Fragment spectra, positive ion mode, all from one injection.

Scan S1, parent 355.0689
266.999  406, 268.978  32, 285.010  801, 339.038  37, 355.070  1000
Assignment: Reads as siloxane background ion. Retention 3523 s.

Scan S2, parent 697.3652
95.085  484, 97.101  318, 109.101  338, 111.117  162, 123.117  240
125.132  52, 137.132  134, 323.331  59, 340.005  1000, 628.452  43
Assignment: Small ions: 137.132 C10H17+, 125.132 C9H17+, 123.117 C9H15+, 111.117 C8H15+, 109.101 C8H13+, 97.101 C7H13+, 95.085 C7H11+. Retention 3555 s.

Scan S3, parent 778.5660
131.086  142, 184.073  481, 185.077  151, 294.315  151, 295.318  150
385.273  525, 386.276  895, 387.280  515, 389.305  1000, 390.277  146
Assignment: Small ions: 131.086 C10H11+. Retention 3453 s.

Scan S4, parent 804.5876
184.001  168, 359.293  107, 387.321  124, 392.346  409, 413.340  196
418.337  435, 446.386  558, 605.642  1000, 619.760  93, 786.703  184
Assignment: Ion formula C47H83NO7P+; adduct and structure open. This scan alone may not settle the call. Retention 3576 s.

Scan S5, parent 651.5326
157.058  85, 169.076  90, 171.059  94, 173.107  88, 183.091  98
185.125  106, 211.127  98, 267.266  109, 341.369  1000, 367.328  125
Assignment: Ion formula C43H71O4+; adduct and structure open. This scan alone may not settle the call. Some main peaks are unassigned, so the spectrum may be mixed. Retention 3371 s.

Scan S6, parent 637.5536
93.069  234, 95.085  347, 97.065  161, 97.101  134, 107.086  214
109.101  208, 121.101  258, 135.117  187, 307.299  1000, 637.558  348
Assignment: Best ion formula, uncertain: C43H73O3+. Retention 3514 s.
Peak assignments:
- 637.558 C43H73O3+ (precursor)
- 307.299 C21H39O+
- 135.117 C10H15+
- 121.101 C9H13+
- 109.101 C8H13+
- 107.086 C8H11+
- 97.101 C7H13+
- 97.065 C6H9O+
- 95.085 C7H11+
- 93.069 C7H9+

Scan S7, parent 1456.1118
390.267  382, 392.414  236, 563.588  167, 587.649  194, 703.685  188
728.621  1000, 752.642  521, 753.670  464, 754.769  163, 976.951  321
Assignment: Best ion formula, uncertain: C82H157N2O14P2+. This ion alone may not settle the call. Some main peaks are unassigned, so the spectrum may be mixed. Retention 3485 s.

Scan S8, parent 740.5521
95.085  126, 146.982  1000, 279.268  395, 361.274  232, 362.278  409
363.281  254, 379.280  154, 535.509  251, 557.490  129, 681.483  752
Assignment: Likely formula C40H80NO7P ([M+Na]+, ion C40H80NNaO7P+). Retention 3413 s.
Peak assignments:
- 681.483 C37H71NaO7P+
- 535.509 C35H67O3+
- 379.280 C21H40NaO4+
- 361.274 C23H37O3+
- 279.268 C19H35O+
- 146.982 C2H5NaO4P+
- 95.085 C7H11+

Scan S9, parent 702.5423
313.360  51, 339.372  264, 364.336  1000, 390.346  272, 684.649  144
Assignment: Best ion formula, uncertain: C39H77NO7P+. This scan alone may not settle the call. Retention 3449 s.

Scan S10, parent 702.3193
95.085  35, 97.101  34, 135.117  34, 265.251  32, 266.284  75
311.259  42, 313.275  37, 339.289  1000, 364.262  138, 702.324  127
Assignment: Ranked ion formulas (unconfirmed): C31H54NNaO13P+ (91% of fragment height). Retention 3569 s.

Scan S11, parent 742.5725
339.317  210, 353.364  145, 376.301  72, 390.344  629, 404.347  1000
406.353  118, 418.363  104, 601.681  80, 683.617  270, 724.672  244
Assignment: Best ion formula, uncertain: C42H81NO7P+. This scan alone may not settle the call. Retention 3567 s.

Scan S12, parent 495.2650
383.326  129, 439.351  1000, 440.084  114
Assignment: Ion formula C30H40O4P+; adduct and structure open. This scan alone may not settle the call. Some main peaks are unassigned, so the spectrum may be mixed. Retention 3525 s.

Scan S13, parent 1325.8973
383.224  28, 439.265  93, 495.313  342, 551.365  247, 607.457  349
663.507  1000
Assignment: Ion formula C84H127O8P2+; adduct and structure open. This ion alone may not settle the call. Some main peaks are unassigned, so the spectrum may be mixed. Retention 3526 s.

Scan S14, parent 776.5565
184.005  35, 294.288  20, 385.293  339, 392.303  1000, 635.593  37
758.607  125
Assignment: Ion formula C45H79NO7P+; adduct and structure open. Likely class: Glycerophospholipids. This scan alone may not settle the call. Retention 3473 s.

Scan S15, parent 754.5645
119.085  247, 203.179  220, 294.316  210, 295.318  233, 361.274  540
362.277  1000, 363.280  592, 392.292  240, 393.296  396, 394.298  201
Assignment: Small ions: 119.085 C9H11+. Retention 3503 s.

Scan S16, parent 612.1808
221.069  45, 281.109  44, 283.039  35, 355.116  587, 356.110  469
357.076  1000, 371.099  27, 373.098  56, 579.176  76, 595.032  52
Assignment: Reads as siloxane background ion. This scan alone may not settle the call. Retention 3513 s.

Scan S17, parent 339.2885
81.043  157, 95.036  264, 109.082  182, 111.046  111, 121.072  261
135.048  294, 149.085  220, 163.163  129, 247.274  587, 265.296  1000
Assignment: Ion formula C21H39O3+; adduct and structure open. This scan alone may not settle the call. Some main peaks are unassigned, so the spectrum may be mixed. Retention 3469 s.

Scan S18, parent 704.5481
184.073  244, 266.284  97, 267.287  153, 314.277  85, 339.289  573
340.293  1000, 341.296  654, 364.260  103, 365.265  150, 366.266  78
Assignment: Best ion formula, uncertain: C39H77NO7P+. What was isolated is the M+2 isotope of that ion. Retention 3458 s.

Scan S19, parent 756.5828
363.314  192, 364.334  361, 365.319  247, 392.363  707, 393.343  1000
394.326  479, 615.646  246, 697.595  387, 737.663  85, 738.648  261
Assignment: Best ion formula, uncertain: C43H81NO7P+. What was isolated is the M+2 isotope of that ion. Retention 3558 s.

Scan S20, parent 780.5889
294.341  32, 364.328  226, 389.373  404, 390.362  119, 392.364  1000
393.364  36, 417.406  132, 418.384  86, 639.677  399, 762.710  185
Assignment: Probably PE 40:3, C45H84NO8P, as [M+H-H2O]+. Retention 3601 s.

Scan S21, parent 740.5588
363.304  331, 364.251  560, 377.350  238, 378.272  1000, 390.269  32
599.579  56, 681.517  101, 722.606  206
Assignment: Best ion formula, uncertain: C42H79NO7P+. This scan alone may not settle the call. Retention 3480 s.

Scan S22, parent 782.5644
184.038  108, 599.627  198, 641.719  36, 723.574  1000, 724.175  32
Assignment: Ion formula C42H82NNaO8P+; adduct and structure open. This scan alone may not settle the call. Retention 3390 s.

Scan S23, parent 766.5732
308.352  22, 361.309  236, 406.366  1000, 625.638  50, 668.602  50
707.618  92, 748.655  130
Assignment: Ion formula C44H81NO7P+; adduct and structure open. Likely class: Glycerophospholipids. This scan alone may not settle the call. Retention 3594 s.
Peak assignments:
- 406.366 C26H48NO2+
- 361.309 C24H41O2+

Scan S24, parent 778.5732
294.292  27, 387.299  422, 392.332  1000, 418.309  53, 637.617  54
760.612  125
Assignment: Ion formula C45H81NO7P+; adduct and structure open. This scan alone may not settle the call. Retention 3517 s.
Peak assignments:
- 392.332 C28H42N+

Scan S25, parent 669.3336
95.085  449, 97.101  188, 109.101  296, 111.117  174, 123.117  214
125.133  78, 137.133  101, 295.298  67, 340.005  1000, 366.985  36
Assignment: Small ions: 137.133 C10H17+, 123.117 C9H15+, 111.117 C8H15+, 109.101 C8H13+, 97.101 C7H13+, 95.085 C7H11+. Retention 3382 s.

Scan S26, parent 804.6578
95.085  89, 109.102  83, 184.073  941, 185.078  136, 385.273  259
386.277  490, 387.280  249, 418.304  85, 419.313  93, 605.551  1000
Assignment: Small ions: 109.102 C8H13+, 95.085 C7H11+. Retention 3464 s.

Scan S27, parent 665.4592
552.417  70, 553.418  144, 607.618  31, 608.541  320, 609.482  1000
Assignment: Ion formula C42H64O4P+; adduct and structure open. What was isolated is the M+2 isotope of that ion. Retention 3519 s.

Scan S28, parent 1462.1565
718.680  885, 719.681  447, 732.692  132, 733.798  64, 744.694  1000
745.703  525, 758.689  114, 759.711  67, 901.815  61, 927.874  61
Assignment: Best ion formula, uncertain: C80H164N2NaO14P2+. This ion alone may not settle the call. Some main peaks are unassigned, so the spectrum may be mixed. Retention 3432 s.

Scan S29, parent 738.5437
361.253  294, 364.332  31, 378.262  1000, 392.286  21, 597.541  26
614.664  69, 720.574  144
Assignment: Ion formula C42H77NO7P+; adduct and structure open. Likely class: Glycerophospholipids. This scan alone may not settle the call. Retention 3438 s.
Peak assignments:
- 378.262 C22H36NO4+
- 361.253 C26H33O+

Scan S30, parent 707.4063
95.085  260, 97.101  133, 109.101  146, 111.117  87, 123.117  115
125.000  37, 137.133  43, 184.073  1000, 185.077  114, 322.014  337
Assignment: Small ions: 123.117 C9H15+, 111.117 C8H15+, 109.101 C8H13+, 97.101 C7H13+, 95.085 C7H11+. Retention 3497 s.

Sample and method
Sample origin: Homo sapiens
Acquired on: LTQ Orbitrap Velos
Material: Calu-3 2B4 cells
Method: lipidomics, positive mode
Time: 0 hours
Treatment: MERS-CoV delta16 mutant infection
Data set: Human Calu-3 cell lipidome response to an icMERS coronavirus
